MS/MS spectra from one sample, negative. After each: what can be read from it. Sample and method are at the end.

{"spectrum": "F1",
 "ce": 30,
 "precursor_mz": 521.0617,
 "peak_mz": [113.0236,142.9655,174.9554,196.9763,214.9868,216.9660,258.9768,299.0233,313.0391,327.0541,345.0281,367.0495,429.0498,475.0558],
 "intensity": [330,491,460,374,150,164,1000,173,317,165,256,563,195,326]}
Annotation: Neutral losses: CH2O2 to 475.0558, C6H8O6 to 345.0281. Formula candidates: C19H21O15S- 0.11.

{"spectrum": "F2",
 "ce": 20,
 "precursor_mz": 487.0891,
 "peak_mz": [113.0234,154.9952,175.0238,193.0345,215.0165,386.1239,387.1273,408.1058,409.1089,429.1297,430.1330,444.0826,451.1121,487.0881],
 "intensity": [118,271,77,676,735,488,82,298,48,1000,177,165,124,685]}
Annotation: Neutral losses: HCl to 451.1121, HNCO to 444.0826.

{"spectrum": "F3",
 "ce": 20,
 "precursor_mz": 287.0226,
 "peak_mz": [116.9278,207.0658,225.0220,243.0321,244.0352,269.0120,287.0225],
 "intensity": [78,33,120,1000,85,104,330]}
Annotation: Neutral losses: H2O to 269.0120, CO2 to 243.0321. Formula candidates: C11H11O7S- 0.48.

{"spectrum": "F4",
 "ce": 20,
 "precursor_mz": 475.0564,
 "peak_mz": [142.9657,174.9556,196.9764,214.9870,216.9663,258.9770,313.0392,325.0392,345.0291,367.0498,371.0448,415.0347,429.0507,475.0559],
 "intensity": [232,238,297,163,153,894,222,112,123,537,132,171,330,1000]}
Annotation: Neutral losses: CH2O2 to 429.0507, C2H4O2 to 415.0347. Formula candidates: C18H21O11P2- 0.22; C18H19O13S- 0.16.

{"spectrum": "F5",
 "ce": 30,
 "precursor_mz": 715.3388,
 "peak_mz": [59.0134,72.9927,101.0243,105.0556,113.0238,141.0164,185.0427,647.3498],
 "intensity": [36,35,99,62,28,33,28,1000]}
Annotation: Fragments with one fitting formula: 105.0556 C4H9O3-, 101.0243 C4H5O3-.

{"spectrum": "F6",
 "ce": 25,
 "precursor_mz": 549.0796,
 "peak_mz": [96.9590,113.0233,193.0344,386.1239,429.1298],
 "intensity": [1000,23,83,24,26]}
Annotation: Reads as inorganic or metal-containing ion.

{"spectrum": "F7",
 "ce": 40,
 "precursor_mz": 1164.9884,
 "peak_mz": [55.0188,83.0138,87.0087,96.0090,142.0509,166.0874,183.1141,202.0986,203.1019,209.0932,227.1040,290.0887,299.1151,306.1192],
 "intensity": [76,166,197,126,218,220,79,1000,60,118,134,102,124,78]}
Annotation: Fragments with one fitting formula: 142.0509 C6H8NO3-, 96.0090 C4H2NO2-, 87.0087 C3H3O3-, 83.0138 C4H3O2-, 55.0188 C3H3O-.

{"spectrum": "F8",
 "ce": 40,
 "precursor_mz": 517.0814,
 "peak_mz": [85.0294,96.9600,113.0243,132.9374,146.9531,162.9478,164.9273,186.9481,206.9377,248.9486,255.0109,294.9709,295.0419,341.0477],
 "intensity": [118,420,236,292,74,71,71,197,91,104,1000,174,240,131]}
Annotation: Neutral losses: C6H8O6 to 341.0477. Fragments with one fitting formula: 113.0243 C5H5O3-, 85.0294 C4H5O2-. Commonly read as 113.0243 (hexuronic acid or hexose fragment), though other structures fit.

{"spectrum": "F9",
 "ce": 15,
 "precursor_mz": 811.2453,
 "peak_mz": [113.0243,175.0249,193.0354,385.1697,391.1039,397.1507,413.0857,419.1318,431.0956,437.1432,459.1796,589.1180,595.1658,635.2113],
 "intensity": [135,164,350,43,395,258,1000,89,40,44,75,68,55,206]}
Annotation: Neutral losses: C6H8O6 to 635.2113. Fragments with one fitting formula: 113.0243 C5H5O3-.

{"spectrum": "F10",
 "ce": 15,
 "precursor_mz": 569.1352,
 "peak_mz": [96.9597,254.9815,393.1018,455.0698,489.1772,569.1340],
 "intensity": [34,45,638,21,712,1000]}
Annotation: Ion formula probably C25H29O13S-.
Fragment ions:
- m/z 96.9597 HO4S-
- m/z 254.9815 C6H7O9S-
- m/z 393.1018 C19H21O7S- (C6H8O6 lost)
- m/z 489.1772 C25H29O10- (SO3 lost)
- m/z 569.1340 C25H29O13S- precursor

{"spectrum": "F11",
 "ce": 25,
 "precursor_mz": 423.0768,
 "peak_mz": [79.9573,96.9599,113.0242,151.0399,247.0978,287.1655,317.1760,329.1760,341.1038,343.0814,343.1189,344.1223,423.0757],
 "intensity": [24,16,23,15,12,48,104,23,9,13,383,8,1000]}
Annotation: Likely formula C19H20O9S ([M-H]-, ion C19H19O9S-). A better scan would help confirm this.
Fragment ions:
- m/z 96.9599 HO4S-
- m/z 113.0242 C5H5O3-
- m/z 343.1189 C19H19O6- (SO3 lost)
- m/z 423.0757 C19H19O9S- precursor

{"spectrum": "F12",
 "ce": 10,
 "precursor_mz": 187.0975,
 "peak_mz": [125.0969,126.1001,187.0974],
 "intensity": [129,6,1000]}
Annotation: Likely formula C9H16O4 ([M-H]-, ion C9H15O4-).
Structure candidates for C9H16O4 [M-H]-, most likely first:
- Azelaic acid, O=C(O)CCCCCCCC(=O)O, p=0.16
- something else, p=0.84
Fragment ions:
- m/z 125.0969 C8H13O- (CH2O3 lost)
- m/z 187.0974 C9H15O4- precursor

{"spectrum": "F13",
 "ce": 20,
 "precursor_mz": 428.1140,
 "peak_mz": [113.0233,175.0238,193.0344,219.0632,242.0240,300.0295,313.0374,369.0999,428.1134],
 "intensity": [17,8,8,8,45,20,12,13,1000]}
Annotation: Formula candidates: C17H22N3O8S- 0.45.

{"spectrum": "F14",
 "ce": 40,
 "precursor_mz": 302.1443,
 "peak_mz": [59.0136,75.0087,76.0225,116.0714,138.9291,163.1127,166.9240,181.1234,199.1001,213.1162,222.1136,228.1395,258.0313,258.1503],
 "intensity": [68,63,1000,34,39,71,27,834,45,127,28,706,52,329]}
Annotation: Fragments with one fitting formula: 75.0087 C2H3O3-, 59.0136 C2H3O2-.

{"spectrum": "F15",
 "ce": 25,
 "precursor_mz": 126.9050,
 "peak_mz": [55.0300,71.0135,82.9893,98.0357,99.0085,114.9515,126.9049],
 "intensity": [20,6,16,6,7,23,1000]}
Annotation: No confident match or formula.

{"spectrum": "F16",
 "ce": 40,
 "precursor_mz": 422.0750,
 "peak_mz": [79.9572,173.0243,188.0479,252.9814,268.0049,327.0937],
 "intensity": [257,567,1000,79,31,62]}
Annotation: [M-H]- of C19H21NO6S2, probably 5-hydroxy-6-methoxy duloxetine sulfate*, CNCCC(Oc1cccc2c(OS(=O)(=O)O)c(OC)ccc12)c1cccs1. Likely class: Organic sulfuric acids and derivatives.
Structure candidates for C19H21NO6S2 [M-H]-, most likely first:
- 5-hydroxy-6-methoxy duloxetine sulfate*, CNCCC(Oc1cccc2c(OS(=O)(=O)O)c(OC)ccc12)c1cccs1, p=0.74
- something else, p=0.26
Fragment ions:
- m/z 188.0479 C11H8O3-•

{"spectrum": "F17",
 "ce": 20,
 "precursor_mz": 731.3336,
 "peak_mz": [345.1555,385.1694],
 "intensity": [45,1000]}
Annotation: Formula candidates: C35H55O14S- 0.10.

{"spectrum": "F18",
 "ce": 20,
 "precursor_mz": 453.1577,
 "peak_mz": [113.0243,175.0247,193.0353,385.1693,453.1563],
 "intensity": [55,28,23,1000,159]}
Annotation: Fragments with one fitting formula: 113.0243 C5H5O3-. Formula candidates: C22H29O8S- 0.26.

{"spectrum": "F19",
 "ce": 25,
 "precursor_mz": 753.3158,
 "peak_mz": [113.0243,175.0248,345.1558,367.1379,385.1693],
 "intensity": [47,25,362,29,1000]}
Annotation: Formula candidates: C40H49O14- 0.25; C33H53O19- 0.20.

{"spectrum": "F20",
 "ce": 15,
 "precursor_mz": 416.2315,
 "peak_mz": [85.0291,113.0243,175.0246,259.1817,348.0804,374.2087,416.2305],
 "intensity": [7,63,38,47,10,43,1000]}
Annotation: Fragments with one fitting formula: 113.0243 C5H5O3-, 85.0291 C4H5O2-. Commonly read as 113.0243 (hexuronic acid or hexose fragment), though other structures fit.

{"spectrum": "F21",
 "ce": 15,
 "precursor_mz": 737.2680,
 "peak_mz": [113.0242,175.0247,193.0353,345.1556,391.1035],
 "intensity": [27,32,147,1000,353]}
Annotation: Formula candidates: C35H45O17- 0.55. The first would be C35H46O17 as [M-H]-. If C35H45O17-: fragment formulas: 391.1035 C19H19O9-, 345.1556 C16H25O8-, 193.0353 C6H9O7-.

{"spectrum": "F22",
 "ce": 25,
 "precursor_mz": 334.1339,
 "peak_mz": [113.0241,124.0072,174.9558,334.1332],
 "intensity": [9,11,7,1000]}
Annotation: Likely formula C14H25NO6S ([M-H]-, ion C14H24NO6S-). A better scan would help confirm this.
Fragment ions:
- m/z 113.0241 C5H5O3-
- m/z 124.0072 C2H6NO3S-
- m/z 334.1332 C14H24NO6S- precursor

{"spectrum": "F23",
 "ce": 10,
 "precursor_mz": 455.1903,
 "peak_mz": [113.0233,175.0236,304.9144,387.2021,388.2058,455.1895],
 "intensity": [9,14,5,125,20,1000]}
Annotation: Formula candidates: C26H31O5S- 0.19.

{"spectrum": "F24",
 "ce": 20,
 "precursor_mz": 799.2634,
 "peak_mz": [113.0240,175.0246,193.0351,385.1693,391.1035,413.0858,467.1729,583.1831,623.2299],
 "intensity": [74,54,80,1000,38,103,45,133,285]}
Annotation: Neutral losses: C6H8O6 to 623.2299. Fragments with one fitting formula: 113.0240 C5H5O3-.

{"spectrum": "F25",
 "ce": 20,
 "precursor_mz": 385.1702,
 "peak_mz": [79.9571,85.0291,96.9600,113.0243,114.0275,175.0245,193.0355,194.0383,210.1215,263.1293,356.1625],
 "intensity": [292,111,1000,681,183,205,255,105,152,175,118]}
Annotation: Fragments with one fitting formula: 113.0243 C5H5O3-, 85.0291 C4H5O2-. Commonly read as 113.0243 (hexuronic acid or hexose fragment), though other structures fit.

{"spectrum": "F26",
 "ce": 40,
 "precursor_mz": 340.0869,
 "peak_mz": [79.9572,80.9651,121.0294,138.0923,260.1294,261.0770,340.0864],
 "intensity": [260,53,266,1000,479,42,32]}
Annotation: Neutral losses: SO3 to 260.1294. Formula candidates: C15H18NO6S- 0.86. The first would be C15H19NO6S as [M-H]-. If C15H18NO6S-: peaks explained: 261.0770 C14H13O5-, 260.1294 C15H18NO3-, 138.0923 C8H12NO-, 121.0294 C7H5O2-, 80.9651 HO3S-.

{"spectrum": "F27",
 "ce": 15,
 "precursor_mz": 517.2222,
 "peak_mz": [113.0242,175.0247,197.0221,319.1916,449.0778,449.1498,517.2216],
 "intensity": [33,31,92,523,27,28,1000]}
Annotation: Ion formula probably C25H38ClO9-.
Fragment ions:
- m/z 113.0242 C5H5O3-
- m/z 175.0247 C6H7O6-
- m/z 197.0221 C6H10ClO5-
- m/z 319.1916 C19H27O4- (C6H11ClO5 lost)
- m/z 517.2216 C25H38ClO9- precursor

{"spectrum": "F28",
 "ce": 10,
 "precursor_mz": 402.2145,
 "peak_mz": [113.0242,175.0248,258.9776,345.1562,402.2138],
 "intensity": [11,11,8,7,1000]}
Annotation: Likely formula C19H33NO8 ([M-H]-, ion C19H32NO8-).
Fragment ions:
- m/z 113.0242 C5H5O3-
- m/z 175.0248 C6H7O6-
- m/z 345.1562 C16H25O8- (C3H7N lost)
- m/z 402.2138 C19H32NO8- precursor

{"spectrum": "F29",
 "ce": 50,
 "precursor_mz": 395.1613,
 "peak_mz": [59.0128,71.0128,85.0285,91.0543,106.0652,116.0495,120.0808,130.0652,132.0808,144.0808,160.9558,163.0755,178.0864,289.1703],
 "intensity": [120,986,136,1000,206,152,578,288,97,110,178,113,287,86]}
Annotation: Tentatively Benazeprilat, O=C(O)CN1C(=O)C(NC(CCc2ccccc2)C(=O)O)CCc2ccccc21 or a related isomer (C22H24N2O5, [M-H]-).
Structure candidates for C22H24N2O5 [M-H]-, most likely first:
- Benazeprilat, O=C(O)CN1C(=O)C(NC(CCc2ccccc2)C(=O)O)CCc2ccccc21, p=0.62
- O=C(O)CN1Cc2ccccc2CC(NC(CCc2ccccc2)C(=O)O)C1=O, p=0.08
- CC1(NC(CCc2ccccc2)C(=O)O)Cc2ccccc2N(CC(=O)O)C1=O, p=0.04
- something else, p=0.26
Fragment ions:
- m/z 59.0128 C2H3O2-
- m/z 71.0128 C3H3O2-
- m/z 85.0285 C4H5O2-
- m/z 91.0543 C7H7-
- m/z 106.0652 C7H8N-
- m/z 116.0495 C8H6N-
- m/z 120.0808 C8H10N-
- m/z 130.0652 C9H8N-
- m/z 132.0808 C9H10N-
- m/z 144.0808 C10H10N-
- m/z 163.0755 C10H11O2-
- m/z 178.0864 C10H12NO2-
- m/z 289.1703 C20H21N2- (C2H2O5 lost)

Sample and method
Study organism: Homo sapiens
Data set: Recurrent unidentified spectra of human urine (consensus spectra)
